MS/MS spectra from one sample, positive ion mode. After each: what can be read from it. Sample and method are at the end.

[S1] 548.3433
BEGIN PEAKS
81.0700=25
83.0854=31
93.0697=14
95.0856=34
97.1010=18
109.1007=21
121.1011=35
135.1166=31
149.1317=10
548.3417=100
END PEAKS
Small ions: 135.1166 C10H15+, 121.1011 C9H13+, 109.1007 C8H13+, 97.1010 C7H13+, 95.0856 C7H11+, 93.0697 C7H9+, 83.0854 C6H11+, 81.0700 C6H9+. Formula candidates: C27H50NO10+ 0.43. Observed at 1100 s.

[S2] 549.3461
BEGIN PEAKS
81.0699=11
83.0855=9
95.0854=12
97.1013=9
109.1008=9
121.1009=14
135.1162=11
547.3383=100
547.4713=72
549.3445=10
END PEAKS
Small ions: 135.1162 C10H15+, 121.1009 C9H13+, 109.1008 C8H13+, 97.1013 C7H13+, 95.0854 C7H11+, 83.0855 C6H11+, 81.0699 C6H9+. Observed at 1100 s.

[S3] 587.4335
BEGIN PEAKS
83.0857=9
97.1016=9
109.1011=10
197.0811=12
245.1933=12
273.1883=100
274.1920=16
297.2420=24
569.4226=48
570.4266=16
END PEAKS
Mass differences fit H2O to 569.4226. Small ions: 109.1011 C8H13+, 97.1016 C7H13+, 83.0857 C6H11+. Formula candidates: C33H63O6S+ 0.28. Observed at 1101 s.

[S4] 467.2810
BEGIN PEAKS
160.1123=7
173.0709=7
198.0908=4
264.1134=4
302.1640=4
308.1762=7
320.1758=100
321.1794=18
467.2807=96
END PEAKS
C30H35N4O+; most likely C30H34N4O as [M+H]+. No structure assigned. Observed at 1109 s.
Annotated peaks: m/z 467.2807 precursor; m/z 320.1758 C20H22N3O+; m/z 308.1762 C19H22N3O+; m/z 302.1640 C20H20N3+; m/z 264.1134 C16H14N3O+; m/z 198.0908 C13H12NO+; m/z 173.0709 C10H9N2O+; m/z 160.1123 C11H14N+

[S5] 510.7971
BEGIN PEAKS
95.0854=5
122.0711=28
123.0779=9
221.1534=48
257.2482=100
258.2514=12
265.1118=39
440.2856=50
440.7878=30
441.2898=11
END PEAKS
Small ions: 122.0711 C6H8N3+, 95.0854 C7H11+. Observed at 1110 s.

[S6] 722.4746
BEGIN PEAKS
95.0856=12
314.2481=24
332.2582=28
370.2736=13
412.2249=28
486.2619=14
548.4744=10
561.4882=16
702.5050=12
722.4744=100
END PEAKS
Small ions: 95.0856 C7H11+. Observed at 1118 s.

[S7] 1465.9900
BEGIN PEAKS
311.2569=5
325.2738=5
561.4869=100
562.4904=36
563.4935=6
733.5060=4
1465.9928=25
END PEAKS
Best ion formula, uncertain: C78H147O20P2+. Another ion of the same compound would help confirm this. Much of the strong signal is not assigned to this ion. Observed at 1121 s.

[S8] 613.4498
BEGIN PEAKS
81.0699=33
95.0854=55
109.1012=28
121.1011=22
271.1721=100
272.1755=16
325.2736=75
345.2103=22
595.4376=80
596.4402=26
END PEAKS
Small ions: 121.1011 C9H13+, 109.1012 C8H13+, 95.0854 C7H11+, 81.0699 C6H9+. Observed at 1128 s.

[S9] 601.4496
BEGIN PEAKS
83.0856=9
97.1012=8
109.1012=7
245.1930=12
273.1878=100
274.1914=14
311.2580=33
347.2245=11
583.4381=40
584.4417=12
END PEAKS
Mass differences fit H2O to 583.4381. Small ions: 109.1012 C8H13+, 97.1012 C7H13+, 83.0856 C6H11+. Formula candidates: C34H65O6S+ 0.41. Observed at 1133 s.

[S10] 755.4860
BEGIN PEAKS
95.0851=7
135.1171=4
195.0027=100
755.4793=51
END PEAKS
C39H73NaO10P+; most likely C39H73O10P as [M+Na]+. No structure assigned. Class: Glycerophospholipids. Observed at 1143 s.
Annotated peaks: m/z 755.4793 precursor; m/z 195.0027 C3H9NaO6P+; m/z 135.1171 C10H15+; m/z 95.0851 C7H11+

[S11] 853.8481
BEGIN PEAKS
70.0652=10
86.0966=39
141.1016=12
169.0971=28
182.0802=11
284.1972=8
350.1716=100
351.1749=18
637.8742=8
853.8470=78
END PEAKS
Small ions: 169.0971 C8H13N2O2+, 86.0966 C5H12N+, 70.0652 C4H8N+. Commonly read as 86.0966 (leucine or isoleucine immonium), though other structures fit. Observed at 1153 s.

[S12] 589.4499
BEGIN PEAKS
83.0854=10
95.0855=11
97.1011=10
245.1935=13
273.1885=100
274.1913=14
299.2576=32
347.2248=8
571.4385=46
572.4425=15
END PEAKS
Mass differences fit H2O to 571.4385. Small ions: 97.1011 C7H13+, 95.0855 C7H11+, 83.0854 C6H11+. Formula candidates: C33H65O6S+ 0.16. Observed at 1159 s.

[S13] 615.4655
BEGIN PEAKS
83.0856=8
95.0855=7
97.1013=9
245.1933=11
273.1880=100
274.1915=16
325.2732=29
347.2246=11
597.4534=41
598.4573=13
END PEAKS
Small ions: 97.1013 C7H13+, 95.0855 C7H11+, 83.0856 C6H11+. Observed at 1168 s.

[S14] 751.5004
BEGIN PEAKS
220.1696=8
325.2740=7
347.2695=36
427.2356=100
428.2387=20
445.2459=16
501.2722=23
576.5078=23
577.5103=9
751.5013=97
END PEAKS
Not annotated. Observed at 1179 s.

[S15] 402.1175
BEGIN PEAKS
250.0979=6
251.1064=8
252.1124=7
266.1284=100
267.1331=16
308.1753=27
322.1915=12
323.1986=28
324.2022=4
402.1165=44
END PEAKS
C20H25BrN3O+; most likely C20H24BrN3O as [M+H]+. No structure assigned. Observed at 1182 s.
Annotated peaks: m/z 402.1165 precursor; m/z 323.1986 C20H25N3O+•; m/z 322.1915 C20H24N3O+; m/z 308.1753 C19H22N3O+; m/z 266.1284 C16H16N3O+; m/z 252.1124 C15H14N3O+

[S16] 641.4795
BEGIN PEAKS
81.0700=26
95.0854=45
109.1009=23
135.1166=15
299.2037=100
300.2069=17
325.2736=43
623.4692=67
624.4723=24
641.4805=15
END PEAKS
Mass differences fit H2O to 623.4692. Small ions: 135.1166 C10H15+, 109.1009 C8H13+, 95.0854 C7H11+, 81.0700 C6H9+. Observed at 1188 s.

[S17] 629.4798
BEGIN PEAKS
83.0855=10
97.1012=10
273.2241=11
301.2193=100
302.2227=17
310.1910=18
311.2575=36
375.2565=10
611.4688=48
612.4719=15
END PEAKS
Mass differences fit H2O to 611.4688. Small ions: 97.1012 C7H13+, 83.0855 C6H11+. Observed at 1205 s.

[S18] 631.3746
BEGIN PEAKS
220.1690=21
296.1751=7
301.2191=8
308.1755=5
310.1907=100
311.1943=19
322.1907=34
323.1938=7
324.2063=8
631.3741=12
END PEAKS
Best ion formula, uncertain: C39H47N6O2+. Observed at 1211 s.
Annotated peaks: m/z 631.3741 precursor; m/z 324.2063 C20H26N3O+; m/z 322.1907 C20H24N3O+; m/z 310.1907 C19H24N3O+; m/z 308.1755 C19H22N3O+; m/z 296.1751 C18H22N3O+; m/z 220.1690 C14H22NO+

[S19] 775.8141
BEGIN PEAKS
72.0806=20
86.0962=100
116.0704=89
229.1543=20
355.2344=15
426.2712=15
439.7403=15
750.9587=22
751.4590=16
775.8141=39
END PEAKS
Small ions: 116.0704 C5H10NO2+, 86.0962 C5H12N+, 72.0806 C4H10N+. Commonly read as 86.0962 (leucine or isoleucine immonium), though other structures fit. Observed at 1213 s.

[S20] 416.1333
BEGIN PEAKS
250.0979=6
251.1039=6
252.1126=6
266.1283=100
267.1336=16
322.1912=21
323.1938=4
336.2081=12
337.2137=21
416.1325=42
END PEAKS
Formula candidates: C21H27BrN3O+ 0.22. Observed at 1219 s.

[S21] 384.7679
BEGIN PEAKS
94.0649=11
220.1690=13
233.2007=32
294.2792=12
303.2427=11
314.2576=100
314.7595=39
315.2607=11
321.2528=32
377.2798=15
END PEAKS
Small ions: 94.0649 C6H8N+. Observed at 1220 s.

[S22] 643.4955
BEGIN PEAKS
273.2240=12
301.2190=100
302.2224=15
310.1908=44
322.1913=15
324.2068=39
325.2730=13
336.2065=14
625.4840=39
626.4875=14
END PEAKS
Mass differences fit H2O to 625.4840. Observed at 1234 s.

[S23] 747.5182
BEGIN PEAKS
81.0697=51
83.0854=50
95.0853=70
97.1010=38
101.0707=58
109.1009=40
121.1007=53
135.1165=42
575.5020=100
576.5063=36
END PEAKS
Best ion formula, uncertain: C40H76O10P+. Observed at 1237 s.
Annotated peaks: m/z 575.5020 C37H67O4+; m/z 135.1165 C10H15+; m/z 121.1007 C9H13+; m/z 109.1009 C8H13+; m/z 97.1010 C7H13+; m/z 95.0853 C7H11+; m/z 83.0854 C6H11+; m/z 81.0697 C6H9+

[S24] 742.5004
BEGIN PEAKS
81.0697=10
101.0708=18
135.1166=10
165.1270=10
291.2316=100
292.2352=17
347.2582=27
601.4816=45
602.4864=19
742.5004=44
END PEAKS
Mass differences fit C2H8NO4P to 601.4816. Small ions: 165.1270 C11H17O+, 135.1166 C10H15+, 101.0708 C4H9N2O+, 81.0697 C6H9+. Observed at 1237 s.

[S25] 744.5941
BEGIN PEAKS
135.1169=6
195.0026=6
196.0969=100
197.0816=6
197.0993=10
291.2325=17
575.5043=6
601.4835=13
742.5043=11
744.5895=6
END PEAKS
Small ions: 135.1169 C10H15+. Observed at 1306 s.

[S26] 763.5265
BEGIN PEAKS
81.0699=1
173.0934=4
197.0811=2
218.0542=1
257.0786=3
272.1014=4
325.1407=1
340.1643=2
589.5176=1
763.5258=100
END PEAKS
Small ions: 81.0699 C6H9+. Observed at 1417 s.

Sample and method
Species: Pseudoalteromonas
Instrument: impact II
Run details: material: bacterial culture from coral isolate; extract: dried (lyophilized) material
Repository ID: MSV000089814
